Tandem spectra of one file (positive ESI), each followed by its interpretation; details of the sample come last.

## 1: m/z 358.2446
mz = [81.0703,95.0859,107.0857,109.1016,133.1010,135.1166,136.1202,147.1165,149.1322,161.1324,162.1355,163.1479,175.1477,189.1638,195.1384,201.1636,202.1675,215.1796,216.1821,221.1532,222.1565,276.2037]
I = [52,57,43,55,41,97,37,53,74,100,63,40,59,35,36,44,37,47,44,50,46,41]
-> Small ions: 163.1479 C12H19+, 161.1324 C12H17+, 149.1322 C11H17+, 147.1165 C11H15+, 135.1166 C10H15+, 133.1010 C10H13+, 109.1016 C8H13+, 107.0857 C8H11+, 95.0859 C7H11+, 81.0703 C6H9+. Retention 1019 s.

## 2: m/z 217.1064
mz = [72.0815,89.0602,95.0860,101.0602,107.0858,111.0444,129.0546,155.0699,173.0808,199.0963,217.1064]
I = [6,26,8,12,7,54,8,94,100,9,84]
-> Tentatively Lactone G (AA-DEG), O=C1CCCCC(=O)OCCOCCO1 or a related isomer (C10H16O5, [M+H]+). (p = 0.61). Retention 1020 s.
Assigned peaks: 217.1064 precursor; 199.0963 C10H15O4+ (loss of H2O); 173.0808 C8H13O4+ (loss of C2H4O); 155.0699 C8H11O3+ (loss of C2H6O2); 129.0546 C6H9O3+ (loss of C4H8O2); 111.0444 C6H7O2+; 107.0858 C8H11+; 101.0602 C5H9O2+; 95.0860 C7H11+; 89.0602 C4H9O2+
Candidates for C10H16O5 [M+H]+, with the chance of each: 30% Lactone G (AA-DEG), O=C1CCCCC(=O)OCCOCCO1; 70% something else

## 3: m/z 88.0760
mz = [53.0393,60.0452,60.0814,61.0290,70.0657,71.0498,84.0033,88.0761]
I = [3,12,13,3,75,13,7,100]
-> Likely formula C4H9NO ([M+H]+, ion C4H10NO+). (p = 0.78). Retention 1020 s.
Assigned peaks: 88.0761 precursor; 71.0498 C4H7O+ (loss of NH3); 70.0657 C4H8N+ (loss of H2O); 60.0814 C3H10N+ (loss of CO); 60.0452 C2H6NO+ (loss of C2H4); 53.0393 C4H5+ (loss of H2O + NH3)
Candidates for C4H9NO [M+H]+, with the chance of each: 7% 2-methylazetidin-2-ol, CC1(O)CCN1; 5% 3-aminobut-3-en-2-ol, C=C(N)C(C)O; 3% 1-imino-2-methylpropan-2-ol, CC(C)(O)C=N; 85% something else

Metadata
Source: Mus musculus
Treatment: high-fat diet
Project: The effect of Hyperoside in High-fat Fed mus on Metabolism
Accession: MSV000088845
